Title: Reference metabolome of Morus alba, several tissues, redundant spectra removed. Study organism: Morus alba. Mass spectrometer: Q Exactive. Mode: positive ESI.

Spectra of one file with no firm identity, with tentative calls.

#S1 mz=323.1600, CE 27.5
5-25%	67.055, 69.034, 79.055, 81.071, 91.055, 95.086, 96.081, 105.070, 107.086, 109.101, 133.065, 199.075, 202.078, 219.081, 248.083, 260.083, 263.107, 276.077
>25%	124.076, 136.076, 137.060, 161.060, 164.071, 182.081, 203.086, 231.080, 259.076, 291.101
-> Best ion formula, uncertain: C16H23N2O5+. (p = 0.83).
Fragment ions: 199.075 C13H11O2+ loss of C3H12N2O3 | 182.081 C9H12NO3+ loss of C7H11NO2 | 164.071 C9H10NO2+ loss of C7H13NO3 | 161.060 C10H9O2+ loss of C6H14N2O3 | 137.060 C8H9O2+ loss of C8H14N2O3 | 136.076 C8H10NO+ loss of C8H13NO4 | 133.065 C9H9O+ loss of C7H14N2O4 | 124.076 C7H10NO+ loss of C9H13NO4 | 109.101 C8H13+ | 107.086 C8H11+ | 105.070 C8H9+ | 96.081 C6H10N+ | 95.086 C7H11+ | 91.055 C7H7+ | 81.071 C6H9+ | 79.055 C6H7+ | 69.034 C4H5O+ | 67.055 C5H7+

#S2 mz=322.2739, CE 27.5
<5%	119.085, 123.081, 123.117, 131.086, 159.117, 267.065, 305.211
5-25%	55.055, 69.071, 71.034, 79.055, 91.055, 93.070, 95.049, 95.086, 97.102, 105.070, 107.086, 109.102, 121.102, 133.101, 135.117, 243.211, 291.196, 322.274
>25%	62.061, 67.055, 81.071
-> A weak lead: NAE 18:3, C20H35NO2, [M+H]+. (p = 0.95).
Fragment ions: 322.274 C20H36NO2+ precursor | 243.211 C18H27+ loss of C2H9NO2 | 159.117 C12H15+ loss of C8H21NO2 | 135.117 C10H15+ loss of C10H21NO2 | 133.101 C10H13+ loss of C10H23NO2 | 131.086 C10H11+ loss of C10H25NO2 | 123.117 C9H15+ loss of C11H21NO2 | 121.102 C9H13+ | 109.102 C8H13+ | 107.086 C8H11+ | 105.070 C8H9+ | 97.102 C7H13+ | 95.086 C7H11+ | 95.049 C6H7O+ | 93.070 C7H9+ | 91.055 C7H7+ | 81.071 C6H9+ | 79.055 C6H7+ | 69.071 C5H9+ | 67.055 C5H7+ | 62.061 C2H8NO+ | 55.055 C4H7+

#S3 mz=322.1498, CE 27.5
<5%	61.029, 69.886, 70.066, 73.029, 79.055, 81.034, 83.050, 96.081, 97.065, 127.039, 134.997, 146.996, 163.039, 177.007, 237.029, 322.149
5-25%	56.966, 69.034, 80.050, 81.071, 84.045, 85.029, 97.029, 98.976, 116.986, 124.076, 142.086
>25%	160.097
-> C13H24NO8+; most likely C13H23NO8 as [M+H]+. No structure assigned. (p = 0.84).
Fragment ions: 322.149 C13H24NO8+ precursor | 160.097 C7H14NO3+ loss of C6H10O5 | 142.086 C7H12NO2+ loss of C6H12O6 | 124.076 C7H10NO+ loss of C6H14O7 | 97.029 C5H5O2+ | 85.029 C4H5O2+ | 84.045 C4H6NO+ | 81.071 C6H9+ | 81.034 C5H5O+ | 80.050 C5H6N+ | 69.034 C4H5O+

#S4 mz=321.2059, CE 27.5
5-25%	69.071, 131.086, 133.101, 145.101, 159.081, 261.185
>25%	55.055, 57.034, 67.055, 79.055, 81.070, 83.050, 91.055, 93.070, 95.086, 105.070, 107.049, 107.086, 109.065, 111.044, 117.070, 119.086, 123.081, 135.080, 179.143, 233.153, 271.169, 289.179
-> A weak lead: FA 18:5;O2 methyl ester, C19H28O4, [M+H]+. (p = 0.50).
Fragment ions: 289.179 C18H25O3+ loss of CH4O | 271.169 C18H23O2+ loss of CH6O2 | 261.185 C17H25O2+ loss of C2H4O2 | 233.153 C15H21O2+ loss of C4H8O2 | 179.143 C12H19O+ loss of C7H10O3 | 159.081 C11H11O+ loss of C8H18O3 | 145.101 C11H13+ loss of C8H16O4 | 135.080 C9H11O+ loss of C10H18O3 | 133.101 C10H13+ loss of C9H16O4 | 131.086 C10H11+ loss of C9H18O4 | 123.081 C8H11O+ loss of C11H18O3 | 119.086 C9H11+ | 117.070 C9H9+ | 111.044 C6H7O2+ | 109.065 C7H9O+ | 107.086 C8H11+ | 107.049 C7H7O+ | 105.070 C8H9+ | 95.086 C7H11+ | 93.070 C7H9+ | 91.055 C7H7+ | 83.050 C5H7O+ | 81.070 C6H9+ | 79.055 C6H7+ | 69.071 C5H9+ | 67.055 C5H7+ | 57.034 C3H5O+ | 55.055 C4H7+

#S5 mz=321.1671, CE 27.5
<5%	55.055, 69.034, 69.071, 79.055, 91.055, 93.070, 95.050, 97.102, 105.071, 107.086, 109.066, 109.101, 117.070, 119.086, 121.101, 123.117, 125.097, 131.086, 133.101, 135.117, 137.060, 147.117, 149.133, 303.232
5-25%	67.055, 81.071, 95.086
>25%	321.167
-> C16H26NaO5+; most likely C16H26O5 as [M+Na]+. No structure assigned. (p = 0.90).
Fragment ions: 321.167 C16H26NaO5+ precursor | 149.133 C11H17+ loss of C5H9NaO5 | 147.117 C11H15+ loss of C5H11NaO5 | 137.060 C8H9O2+ loss of C8H17NaO3 | 135.117 C10H15+ loss of C6H11NaO5 | 133.101 C10H13+ loss of C6H13NaO5 | 131.086 C10H11+ loss of C6H15NaO5 | 125.097 C8H13O+ loss of C8H13NaO4 | 123.117 C9H15+ loss of C7H11NaO5 | 121.101 C9H13+ | 119.086 C9H11+ | 117.070 C9H9+ | 109.101 C8H13+ | 109.066 C7H9O+ | 107.086 C8H11+ | 105.071 C8H9+ | 97.102 C7H13+ | 95.086 C7H11+ | 95.050 C6H7O+ | 93.070 C7H9+ | 91.055 C7H7+ | 81.071 C6H9+ | 79.055 C6H7+ | 69.071 C5H9+ | 69.034 C4H5O+ | 67.055 C5H7+ | 55.055 C4H7+
Ranked candidates for C16H26O5 [M+Na]+: CC1CCC2C(C)C(O)OC3OC4(C)CCC1C32COO4, p=0.10 | Artemether, COC1OC2OC3(C)CCC4C(C)CCC(C1C)C24OO3, p=0.06 | something else, p=0.84

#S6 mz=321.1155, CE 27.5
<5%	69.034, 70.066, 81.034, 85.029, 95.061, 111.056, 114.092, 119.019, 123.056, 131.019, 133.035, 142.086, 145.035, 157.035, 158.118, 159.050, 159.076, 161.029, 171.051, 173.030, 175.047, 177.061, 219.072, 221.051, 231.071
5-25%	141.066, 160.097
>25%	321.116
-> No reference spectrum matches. No formula scored well. Fragments with one fitting formula: 160.097 C7H14NO3+, 159.076 C6H11N2O3+, 158.118 C8H16NO2+, 142.086 C7H12NO2+, 141.066 C6H9N2O2+, 123.056 C6H7N2O+, 114.092 C6H12NO+, 111.056 C5H7N2O+, 95.061 C5H7N2+, 85.029 C4H5O2+.

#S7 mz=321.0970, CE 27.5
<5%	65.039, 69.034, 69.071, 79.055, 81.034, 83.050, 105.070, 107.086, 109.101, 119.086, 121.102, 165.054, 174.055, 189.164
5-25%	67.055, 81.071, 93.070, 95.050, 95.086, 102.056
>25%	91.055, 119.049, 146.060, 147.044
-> C16H17O7+; most likely C16H16O7 as [M+H]+. No structure assigned. (p = 0.70).
Fragment ions: 147.044 C9H7O2+ loss of C7H10O5 | 119.049 C8H7O+ | 107.086 C8H11+ | 105.070 C8H9+ | 95.086 C7H11+ | 95.050 C6H7O+ | 93.070 C7H9+ | 91.055 C7H7+ | 81.071 C6H9+ | 79.055 C6H7+ | 67.055 C5H7+
Ranked candidates: O=C(C=Cc1ccc(O)cc1)OC12CC(O)C(O)C(C1)OC2=O as [M+H]+, p=0.10 | O=C(C=Cc1ccc(O)cc1)OC1CC(O)(C(=O)O)CC(O)C1O as [M+H-H2O]+, p=0.07 | 4-p-Coumaroyl-1,5-quinolactone, O=C(C=Cc1ccc(O)cc1)OC1C(O)CC2(O)CC1OC2=O as [M+H]+, p=0.06 | O=C(C=Cc1ccc(O)cc1)OC1CC(C(=O)O)=CC(O)C1O as [M+H]+, p=0.05 | 3-p-Coumaroyl-1,5-quinolactone, O=C(C=Cc1ccc(O)cc1)OC1CC2(O)CC(OC2=O)C1O as [M+H]+, p=0.05 | something else, p=0.67

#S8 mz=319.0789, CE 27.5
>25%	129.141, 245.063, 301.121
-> Best ion formula, uncertain: C14H16NaO7+.

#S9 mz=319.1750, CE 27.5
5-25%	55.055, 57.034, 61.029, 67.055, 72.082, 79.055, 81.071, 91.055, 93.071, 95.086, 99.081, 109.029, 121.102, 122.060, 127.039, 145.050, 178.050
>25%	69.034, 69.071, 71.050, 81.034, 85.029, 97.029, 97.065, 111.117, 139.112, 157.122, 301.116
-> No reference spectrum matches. No formula scored well. Precursor loses C6H10O5 to 157.122, C6H12O6 to 139.112. Fragments with one fitting formula: 157.122 C9H17O2+, 145.050 C6H9O4+, 139.112 C9H15O+, 127.039 C6H7O3+, 122.060 C7H8NO+, 121.102 C9H13+, 111.117 C8H15+, 109.029 C6H5O2+, 99.081 C6H11O+, 97.065 C6H9O+, 97.029 C5H5O2+, 95.086 C7H11+, 91.055 C7H7+.

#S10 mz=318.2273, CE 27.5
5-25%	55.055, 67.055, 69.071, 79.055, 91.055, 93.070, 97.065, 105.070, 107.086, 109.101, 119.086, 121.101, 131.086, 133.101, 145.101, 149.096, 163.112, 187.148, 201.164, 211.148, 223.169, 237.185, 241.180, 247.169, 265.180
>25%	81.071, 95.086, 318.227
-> Best ion formula, uncertain: C16H32NO5+. (p = 0.59).
Fragment ions: 318.227 C16H32NO5+ precursor | 265.180 C16H25O3+ loss of 2 H2O + NH3 | 247.169 C16H23O2+ loss of H9NO3 | 241.180 C14H25O3+ loss of C2H7NO2 | 237.185 C15H25O2+ loss of CH7NO3 | 223.169 C14H23O2+ loss of C2H9NO3 | 201.164 C15H21+ loss of CH11NO5 | 187.148 C14H19+ loss of C2H13NO5 | 163.112 C11H15O+ loss of C5H17NO4 | 149.096 C10H13O+ loss of C6H19NO4 | 145.101 C11H13+ loss of C5H19NO5 | 133.101 C10H13+ loss of C6H19NO5 | 131.086 C10H11+ loss of C6H21NO5 | 121.101 C9H13+ loss of C7H19NO5 | 119.086 C9H11+ loss of C7H21NO5 | 109.101 C8H13+ | 107.086 C8H11+ | 105.070 C8H9+ | 97.065 C6H9O+ | 95.086 C7H11+ | 93.070 C7H9+ | 91.055 C7H7+ | 81.071 C6H9+ | 79.055 C6H7+ | 69.071 C5H9+ | 67.055 C5H7+ | 55.055 C4H7+

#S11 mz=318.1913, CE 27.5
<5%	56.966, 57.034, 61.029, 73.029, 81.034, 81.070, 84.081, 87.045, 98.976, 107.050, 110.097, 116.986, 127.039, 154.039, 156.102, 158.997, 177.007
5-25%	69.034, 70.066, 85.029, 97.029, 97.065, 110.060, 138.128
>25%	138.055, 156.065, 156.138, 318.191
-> C15H28NO6+; most likely C15H27NO6 as [M+H]+. No structure assigned. (p = 0.73).
Fragment ions: 318.191 C15H28NO6+ precursor | 156.138 C9H18NO+ loss of C6H10O5 | 156.065 C7H10NO3+ loss of C8H18O3 | 138.128 C9H16N+ loss of C6H12O6 | 138.055 C7H8NO2+ loss of C8H20O4 | 110.097 C7H12N+ | 110.060 C6H8NO+ | 97.065 C6H9O+ | 97.029 C5H5O2+ | 85.029 C4H5O2+ | 70.066 C4H8N+ | 69.034 C4H5O+

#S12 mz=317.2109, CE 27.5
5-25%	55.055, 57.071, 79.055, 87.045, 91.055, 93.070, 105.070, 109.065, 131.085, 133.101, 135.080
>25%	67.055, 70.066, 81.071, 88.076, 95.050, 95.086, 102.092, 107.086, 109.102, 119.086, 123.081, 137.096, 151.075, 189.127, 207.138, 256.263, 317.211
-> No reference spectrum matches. No formula scored well. Fragments with one fitting formula: 137.096 C9H13O+, 135.080 C9H11O+, 133.101 C10H13+, 131.085 C10H11+, 123.081 C8H11O+, 119.086 C9H11+, 109.102 C8H13+, 109.065 C7H9O+, 107.086 C8H11+, 105.070 C8H9+, 102.092 C5H12NO+, 95.086 C7H11+, 95.050 C6H7O+, 93.070 C7H9+, 91.055 C7H7+, 88.076 C4H10NO+.

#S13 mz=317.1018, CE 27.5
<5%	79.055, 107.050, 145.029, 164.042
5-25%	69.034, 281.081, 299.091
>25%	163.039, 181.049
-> [M+H]+ of C17H16O6; a weak lead is Cc1c(O)c(C)c2c(c1O)C(=O)CC(c1ccc(O)c(O)c1)O2 or something close to it. (p = 0.50).
Fragment ions: 299.091 C17H15O5+ loss of H2O | 281.081 C17H13O4+ loss of 2 H2O | 181.049 C9H9O4+ loss of C8H8O2 | 163.039 C9H7O3+ loss of C8H10O3 | 79.055 C6H7+ | 69.034 C4H5O+
Ranked candidates for C17H16O6 [M+H]+: Cc1c(O)c(C)c2c(c1O)C(=O)CC(c1ccc(O)c(O)c1)O2, p=0.35 | something else, p=0.65

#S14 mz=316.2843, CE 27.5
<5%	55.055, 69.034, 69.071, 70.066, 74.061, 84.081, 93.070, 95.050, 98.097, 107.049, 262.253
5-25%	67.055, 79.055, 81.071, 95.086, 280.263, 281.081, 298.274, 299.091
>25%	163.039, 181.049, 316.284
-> C18H38NO3+; most likely C18H37NO3 as [M+H]+. No structure assigned.

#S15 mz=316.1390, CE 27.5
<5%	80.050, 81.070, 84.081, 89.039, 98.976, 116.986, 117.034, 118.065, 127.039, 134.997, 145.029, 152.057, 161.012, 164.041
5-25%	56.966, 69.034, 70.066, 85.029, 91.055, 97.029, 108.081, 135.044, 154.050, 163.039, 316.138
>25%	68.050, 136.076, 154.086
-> C14H22NO7+; most likely C14H21NO7 as [M+H]+. No structure assigned. (p = 0.84).
Fragment ions: 316.138 C14H22NO7+ precursor | 163.039 C9H7O3+ loss of C5H15NO4 | 154.086 C8H12NO2+ loss of C6H10O5 | 154.050 C7H8NO3+ loss of C7H14O4 | 136.076 C8H10NO+ loss of C6H12O6 | 135.044 C8H7O2+ loss of C6H15NO5 | 118.065 C8H8N+ loss of C6H14O7 | 108.081 C7H10N+ | 97.029 C5H5O2+ | 91.055 C7H7+ | 89.039 C7H5+ | 85.029 C4H5O2+ | 80.050 C5H6N+ | 70.066 C4H8N+ | 69.034 C4H5O+ | 68.050 C4H6N+

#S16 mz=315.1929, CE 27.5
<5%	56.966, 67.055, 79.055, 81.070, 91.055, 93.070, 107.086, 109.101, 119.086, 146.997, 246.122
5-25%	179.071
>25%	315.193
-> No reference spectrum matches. No formula scored well. Fragments with one fitting formula: 119.086 C9H11+, 109.101 C8H13+, 107.086 C8H11+, 93.070 C7H9+, 91.055 C7H7+, 81.070 C6H9+, 79.055 C6H7+.

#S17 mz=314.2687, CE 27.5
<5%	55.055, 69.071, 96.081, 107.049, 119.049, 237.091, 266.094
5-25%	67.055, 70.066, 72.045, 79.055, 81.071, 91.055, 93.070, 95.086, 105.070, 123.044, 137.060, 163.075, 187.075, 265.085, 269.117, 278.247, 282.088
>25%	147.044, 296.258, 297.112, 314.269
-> The ion is C18H36NO3+.

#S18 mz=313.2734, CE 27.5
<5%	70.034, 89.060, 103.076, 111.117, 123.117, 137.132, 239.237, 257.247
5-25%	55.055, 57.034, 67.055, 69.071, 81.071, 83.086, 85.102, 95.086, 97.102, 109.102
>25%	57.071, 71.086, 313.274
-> Probably MG 16:0, C19H38O4, as [M+H-H2O]+. (p = 0.84).
Fragment ions: 313.274 C19H37O3+ precursor | 257.247 C16H33O2+ loss of C3H4O | 239.237 C16H31O+ loss of C3H6O2 | 123.117 C9H15+ loss of C10H22O3 | 109.102 C8H13+ | 97.102 C7H13+ | 95.086 C7H11+ | 85.102 C6H13+ | 83.086 C6H11+ | 81.071 C6H9+ | 71.086 C5H11+ | 69.071 C5H9+ | 67.055 C5H7+ | 57.071 C4H9+ | 57.034 C3H5O+ | 55.055 C4H7+

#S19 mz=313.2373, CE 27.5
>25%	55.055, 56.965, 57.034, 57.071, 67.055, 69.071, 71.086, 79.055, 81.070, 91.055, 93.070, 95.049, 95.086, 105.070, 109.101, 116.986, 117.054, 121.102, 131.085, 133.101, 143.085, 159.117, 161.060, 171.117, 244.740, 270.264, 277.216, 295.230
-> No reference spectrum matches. No formula scored well. Precursor loses 2 H2O to 277.216. Fragments with one fitting formula: 117.054 C5H9O3+, 109.101 C8H13+, 105.070 C8H9+, 95.086 C7H11+, 95.049 C6H7O+, 93.070 C7H9+, 81.070 C6H9+, 79.055 C6H7+.
